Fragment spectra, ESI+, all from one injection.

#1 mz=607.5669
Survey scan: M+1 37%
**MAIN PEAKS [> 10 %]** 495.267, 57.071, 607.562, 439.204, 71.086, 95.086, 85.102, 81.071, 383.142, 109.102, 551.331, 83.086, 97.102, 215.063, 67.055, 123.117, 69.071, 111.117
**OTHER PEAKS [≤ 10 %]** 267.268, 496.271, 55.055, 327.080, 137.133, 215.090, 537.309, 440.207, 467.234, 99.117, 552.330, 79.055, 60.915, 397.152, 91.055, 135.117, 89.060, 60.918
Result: Fragments with one fitting formula: 137.133 C10H17+, 123.117 C9H15+, 111.117 C8H15+, 109.102 C8H13+, 97.102 C7H13+, 95.086 C7H11+, 85.102 C6H13+, 83.086 C6H11+, 81.071 C6H9+, 71.086 C5H11+, 69.071 C5H9+, 67.055 C5H7+, 57.071 C4H9+, 55.055 C4H7+. No confident formula. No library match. RT = 783 s

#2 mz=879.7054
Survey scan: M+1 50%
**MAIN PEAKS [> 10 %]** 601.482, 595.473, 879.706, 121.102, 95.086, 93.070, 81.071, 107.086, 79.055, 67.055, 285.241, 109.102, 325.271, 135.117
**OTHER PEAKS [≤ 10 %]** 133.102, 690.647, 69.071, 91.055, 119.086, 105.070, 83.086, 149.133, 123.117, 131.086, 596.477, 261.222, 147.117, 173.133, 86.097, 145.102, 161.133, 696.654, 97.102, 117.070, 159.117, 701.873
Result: Fragments with one fitting formula: 149.133 C11H17+, 135.117 C10H15+, 133.102 C10H13+, 131.086 C10H11+, 123.117 C9H15+, 121.102 C9H13+, 119.086 C9H11+, 109.102 C8H13+, 107.086 C8H11+, 105.070 C8H9+, 95.086 C7H11+, 93.070 C7H9+, 91.055 C7H7+, 83.086 C6H11+, 81.071 C6H9+, 79.055 C6H7+, 69.071 C5H9+, 67.055 C5H7+. No confident formula. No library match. RT = 788 s

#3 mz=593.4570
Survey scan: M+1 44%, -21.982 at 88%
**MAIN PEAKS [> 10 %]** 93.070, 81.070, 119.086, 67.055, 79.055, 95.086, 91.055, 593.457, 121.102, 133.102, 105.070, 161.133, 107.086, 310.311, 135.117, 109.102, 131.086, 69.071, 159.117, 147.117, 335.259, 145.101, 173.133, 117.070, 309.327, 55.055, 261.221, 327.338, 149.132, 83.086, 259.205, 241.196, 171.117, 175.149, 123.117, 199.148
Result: Ion C39H61O4+, likely [M+H-H2O]+ of C39H62O5; structure open. RT = 790 s.
Peak assignments: m/z 55.055 C4H7+ | m/z 67.055 C5H7+ | m/z 69.071 C5H9+ | m/z 79.055 C6H7+ | m/z 81.070 C6H9+ | m/z 83.086 C6H11+ | m/z 91.055 C7H7+ | m/z 93.070 C7H9+ | m/z 95.086 C7H11+ | m/z 105.070 C8H9+ | m/z 107.086 C8H11+ | m/z 109.102 C8H13+ | m/z 117.070 C9H9+ | m/z 119.086 C9H11+ | m/z 121.102 C9H13+ | m/z 123.117 C9H15+ | m/z 131.086 C10H11+ | m/z 133.102 C10H13+ | m/z 135.117 C10H15+ | m/z 145.101 C11H13+ | m/z 147.117 C11H15+ | m/z 159.117 C12H15+ | m/z 161.133 C12H17+ | m/z 171.117 C13H15+ | m/z 173.133 C13H17+ | m/z 175.149 C13H19+ | m/z 199.148 C15H19+ | m/z 241.196 C18H25+ | m/z 259.205 C18H27O+ | m/z 335.259 C21H35O3+ | m/z 593.457 C39H61O4+ precursor

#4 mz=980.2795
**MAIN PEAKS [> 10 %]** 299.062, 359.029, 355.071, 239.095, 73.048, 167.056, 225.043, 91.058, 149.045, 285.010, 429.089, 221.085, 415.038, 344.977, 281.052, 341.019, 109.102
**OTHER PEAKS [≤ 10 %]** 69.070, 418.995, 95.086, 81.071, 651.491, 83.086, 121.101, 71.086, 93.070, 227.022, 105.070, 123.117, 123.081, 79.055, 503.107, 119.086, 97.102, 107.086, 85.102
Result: Fragments with one fitting formula: 123.117 C9H15+, 121.101 C9H13+, 109.102 C8H13+, 105.070 C8H9+, 95.086 C7H11+, 93.070 C7H9+, 83.086 C6H11+, 81.071 C6H9+, 71.086 C5H11+, 69.070 C5H9+. No confident formula. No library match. RT = 796 s

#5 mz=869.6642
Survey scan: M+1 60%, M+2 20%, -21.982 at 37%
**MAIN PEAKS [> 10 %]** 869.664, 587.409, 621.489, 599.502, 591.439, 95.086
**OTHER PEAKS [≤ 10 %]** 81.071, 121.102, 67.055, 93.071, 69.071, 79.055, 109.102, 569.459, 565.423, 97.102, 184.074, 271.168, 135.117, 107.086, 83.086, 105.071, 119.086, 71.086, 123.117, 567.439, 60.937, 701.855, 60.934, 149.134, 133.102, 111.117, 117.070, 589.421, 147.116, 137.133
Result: Fragments with one fitting formula: 149.134 C11H17+, 137.133 C10H17+, 135.117 C10H15+, 133.102 C10H13+, 123.117 C9H15+, 121.102 C9H13+, 119.086 C9H11+, 117.070 C9H9+, 111.117 C8H15+, 109.102 C8H13+, 107.086 C8H11+, 105.071 C8H9+, 97.102 C7H13+, 95.086 C7H11+, 93.071 C7H9+, 83.086 C6H11+, 81.071 C6H9+, 79.055 C6H7+, 71.086 C5H11+, 69.071 C5H9+, 67.055 C5H7+. No confident formula. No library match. RT = 799 s

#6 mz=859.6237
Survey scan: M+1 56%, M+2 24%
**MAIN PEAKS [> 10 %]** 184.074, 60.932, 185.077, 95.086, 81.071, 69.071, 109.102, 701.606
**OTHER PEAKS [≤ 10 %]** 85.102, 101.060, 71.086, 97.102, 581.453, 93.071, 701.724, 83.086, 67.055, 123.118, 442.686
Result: Fragments with one fitting formula: 123.118 C9H15+, 109.102 C8H13+, 101.060 C5H9O2+, 97.102 C7H13+, 95.086 C7H11+, 93.071 C7H9+, 85.102 C6H13+, 83.086 C6H11+, 81.071 C6H9+, 71.086 C5H11+, 69.071 C5H9+, 67.055 C5H7+. No confident formula. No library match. RT = 802 s

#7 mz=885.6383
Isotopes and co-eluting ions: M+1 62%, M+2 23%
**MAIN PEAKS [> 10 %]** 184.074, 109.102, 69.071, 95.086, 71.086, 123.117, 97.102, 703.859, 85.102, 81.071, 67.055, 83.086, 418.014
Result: Fragments with one fitting formula: 123.117 C9H15+, 109.102 C8H13+, 97.102 C7H13+, 95.086 C7H11+, 85.102 C6H13+, 83.086 C6H11+, 81.071 C6H9+, 71.086 C5H11+, 69.071 C5H9+, 67.055 C5H7+. No confident formula. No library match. RT = 803 s

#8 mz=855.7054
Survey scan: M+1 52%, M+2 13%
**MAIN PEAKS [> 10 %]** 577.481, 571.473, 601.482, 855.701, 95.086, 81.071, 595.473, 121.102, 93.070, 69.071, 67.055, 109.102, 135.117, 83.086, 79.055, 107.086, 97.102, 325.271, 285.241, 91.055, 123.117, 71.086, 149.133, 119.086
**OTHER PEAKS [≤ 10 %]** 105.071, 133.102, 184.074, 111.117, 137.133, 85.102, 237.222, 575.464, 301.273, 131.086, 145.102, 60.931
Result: Fragments with one fitting formula: 149.133 C11H17+, 145.102 C11H13+, 137.133 C10H17+, 135.117 C10H15+, 133.102 C10H13+, 131.086 C10H11+, 123.117 C9H15+, 121.102 C9H13+, 119.086 C9H11+, 111.117 C8H15+, 109.102 C8H13+, 107.086 C8H11+, 105.071 C8H9+, 97.102 C7H13+, 95.086 C7H11+, 93.070 C7H9+, 91.055 C7H7+, 85.102 C6H13+, 83.086 C6H11+, 81.071 C6H9+, 79.055 C6H7+, 71.086 C5H11+, 69.071 C5H9+, 67.055 C5H7+. No confident formula. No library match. RT = 807 s

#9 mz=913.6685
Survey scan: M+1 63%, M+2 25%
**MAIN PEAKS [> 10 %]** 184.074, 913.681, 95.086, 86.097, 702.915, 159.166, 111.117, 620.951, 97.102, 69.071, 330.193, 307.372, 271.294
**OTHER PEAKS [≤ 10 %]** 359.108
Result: Fragments with one fitting formula: 111.117 C8H15+, 97.102 C7H13+, 95.086 C7H11+, 86.097 C5H12N+, 69.071 C5H9+. No confident formula. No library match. RT = 810 s

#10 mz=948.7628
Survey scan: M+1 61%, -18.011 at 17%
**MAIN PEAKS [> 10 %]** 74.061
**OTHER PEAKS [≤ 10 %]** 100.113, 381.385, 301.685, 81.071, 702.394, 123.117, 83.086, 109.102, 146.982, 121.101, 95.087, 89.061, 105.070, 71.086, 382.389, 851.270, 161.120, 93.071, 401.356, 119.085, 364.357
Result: Fragments with one fitting formula: 100.113 C6H14N+, 74.061 C3H8NO+. No confident formula. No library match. RT = 810 s

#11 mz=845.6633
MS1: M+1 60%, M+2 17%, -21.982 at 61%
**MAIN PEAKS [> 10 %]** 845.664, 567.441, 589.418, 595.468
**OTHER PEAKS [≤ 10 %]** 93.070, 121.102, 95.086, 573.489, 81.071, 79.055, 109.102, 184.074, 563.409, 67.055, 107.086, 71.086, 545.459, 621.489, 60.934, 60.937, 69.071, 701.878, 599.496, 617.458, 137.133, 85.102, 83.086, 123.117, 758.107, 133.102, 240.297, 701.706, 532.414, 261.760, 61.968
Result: Fragments with one fitting formula: 137.133 C10H17+, 133.102 C10H13+, 123.117 C9H15+, 121.102 C9H13+, 109.102 C8H13+, 107.086 C8H11+, 95.086 C7H11+, 93.070 C7H9+, 85.102 C6H13+, 83.086 C6H11+, 81.071 C6H9+, 79.055 C6H7+, 71.086 C5H11+, 69.071 C5H9+, 67.055 C5H7+. No confident formula. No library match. RT = 813 s

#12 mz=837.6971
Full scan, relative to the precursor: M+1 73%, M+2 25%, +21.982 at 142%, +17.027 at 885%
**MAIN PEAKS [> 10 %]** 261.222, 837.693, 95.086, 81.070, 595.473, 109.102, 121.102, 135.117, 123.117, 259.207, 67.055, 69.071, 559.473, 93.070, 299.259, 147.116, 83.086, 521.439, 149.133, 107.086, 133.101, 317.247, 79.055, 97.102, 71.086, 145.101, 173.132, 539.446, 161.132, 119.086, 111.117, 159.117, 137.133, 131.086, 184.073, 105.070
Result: Fragments with one fitting formula: 173.132 C13H17+, 159.117 C12H15+, 149.133 C11H17+, 145.101 C11H13+, 137.133 C10H17+, 135.117 C10H15+, 133.101 C10H13+, 131.086 C10H11+, 123.117 C9H15+, 121.102 C9H13+, 119.086 C9H11+, 111.117 C8H15+, 109.102 C8H13+, 107.086 C8H11+, 105.070 C8H9+, 97.102 C7H13+, 95.086 C7H11+, 93.070 C7H9+, 83.086 C6H11+, 81.070 C6H9+, 79.055 C6H7+, 71.086 C5H11+, 69.071 C5H9+, 67.055 C5H7+. No confident formula. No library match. RT = 815 s

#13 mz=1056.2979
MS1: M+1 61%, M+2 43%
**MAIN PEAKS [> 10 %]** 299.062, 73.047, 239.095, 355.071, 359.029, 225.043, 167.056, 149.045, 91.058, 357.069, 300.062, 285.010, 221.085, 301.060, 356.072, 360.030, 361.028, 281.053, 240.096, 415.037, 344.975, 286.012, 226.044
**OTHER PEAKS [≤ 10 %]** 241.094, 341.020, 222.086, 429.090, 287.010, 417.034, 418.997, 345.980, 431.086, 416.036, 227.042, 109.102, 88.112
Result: Fragments with one fitting formula: 109.102 C8H13+, 88.112 C5H14N+. No confident formula. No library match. RT = 818 s

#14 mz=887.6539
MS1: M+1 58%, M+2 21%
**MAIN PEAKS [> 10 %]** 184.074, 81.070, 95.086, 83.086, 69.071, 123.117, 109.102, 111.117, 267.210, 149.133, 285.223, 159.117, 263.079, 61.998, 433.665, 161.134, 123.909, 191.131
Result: Fragments with one fitting formula: 161.134 C12H17+, 159.117 C12H15+, 149.133 C11H17+, 123.117 C9H15+, 111.117 C8H15+, 109.102 C8H13+, 95.086 C7H11+, 83.086 C6H11+, 81.070 C6H9+, 69.071 C5H9+. No confident formula. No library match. RT = 818 s

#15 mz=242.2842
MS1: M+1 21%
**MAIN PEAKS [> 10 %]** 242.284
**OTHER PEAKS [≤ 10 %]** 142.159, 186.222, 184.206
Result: [M]+ of C16H36N; probably Tetrabutylammonium, CCCC[N+](CCCC)(CCCC)CCCC or a near isomer. Likely class: Organonitrogen compounds. RT = 818 s.
Peak assignments: m/z 142.159 C9H20N+ | m/z 184.206 C12H26N+ loss of C4H10 | m/z 186.222 C12H28N+ loss of C4H8 | m/z 242.284 C16H36N+ precursor
Possible structures for C16H36N [M]+ (probability): Tetrabutylammonium, CCCC[N+](CCCC)(CCCC)CCCC, p=0.48 | none of these, p=0.52

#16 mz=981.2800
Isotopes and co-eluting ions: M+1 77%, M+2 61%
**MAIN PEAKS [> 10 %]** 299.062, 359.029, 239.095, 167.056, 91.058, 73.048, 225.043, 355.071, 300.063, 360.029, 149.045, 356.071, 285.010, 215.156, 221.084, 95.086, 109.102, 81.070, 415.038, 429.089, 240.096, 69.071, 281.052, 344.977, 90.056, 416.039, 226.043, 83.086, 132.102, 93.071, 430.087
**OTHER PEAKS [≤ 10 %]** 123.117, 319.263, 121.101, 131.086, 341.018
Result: Fragments with one fitting formula: 131.086 C10H11+, 123.117 C9H15+, 121.101 C9H13+, 109.102 C8H13+, 95.086 C7H11+, 93.071 C7H9+, 90.056 C3H8NO2+, 83.086 C6H11+, 81.070 C6H9+, 69.071 C5H9+. No confident formula. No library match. RT = 819 s

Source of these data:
Sample origin: Danio rerio
Instrument: Thermo Q Exactive HF-X Orbitrap
Sample: genotype: tango2 mutant; method: reversed phase C18, positive/negative switching, lipidomics; time: 4 weeks; material: muscle; chromatography: Reversed phase; ACQUITY UPLC BEH C18 (100 x 2.1mm,1.7um)
Dataset: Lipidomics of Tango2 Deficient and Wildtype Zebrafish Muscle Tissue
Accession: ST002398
